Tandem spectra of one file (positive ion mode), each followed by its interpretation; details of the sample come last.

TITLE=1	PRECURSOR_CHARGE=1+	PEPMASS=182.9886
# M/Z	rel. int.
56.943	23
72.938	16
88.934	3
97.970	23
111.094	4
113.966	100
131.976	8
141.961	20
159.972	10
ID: Reads as inorganic or metal-containing ion. It comes off at 9.9 min.

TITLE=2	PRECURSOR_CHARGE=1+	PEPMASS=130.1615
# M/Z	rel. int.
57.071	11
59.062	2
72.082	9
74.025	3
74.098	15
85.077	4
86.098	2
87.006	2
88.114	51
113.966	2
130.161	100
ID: Losses from the precursor: C3H6 to 88.114, C4H8 to 74.098. No formula scored well. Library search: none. It comes off at 9.9 min.

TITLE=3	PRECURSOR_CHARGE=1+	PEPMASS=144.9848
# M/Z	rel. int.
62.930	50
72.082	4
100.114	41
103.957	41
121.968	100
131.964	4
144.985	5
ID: Reads as inorganic or metal-containing ion. It comes off at 9.9 min.

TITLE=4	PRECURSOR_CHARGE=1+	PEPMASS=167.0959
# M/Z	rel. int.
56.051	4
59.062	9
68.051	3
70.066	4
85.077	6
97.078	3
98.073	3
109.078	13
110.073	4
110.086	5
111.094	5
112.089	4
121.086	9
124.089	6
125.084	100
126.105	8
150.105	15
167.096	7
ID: Losses from the precursor: C2H2O to 125.084. No formula scored well. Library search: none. It comes off at 9.9 min.

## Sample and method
Species: Mus musculus
MS platform: Q Exactive
Title: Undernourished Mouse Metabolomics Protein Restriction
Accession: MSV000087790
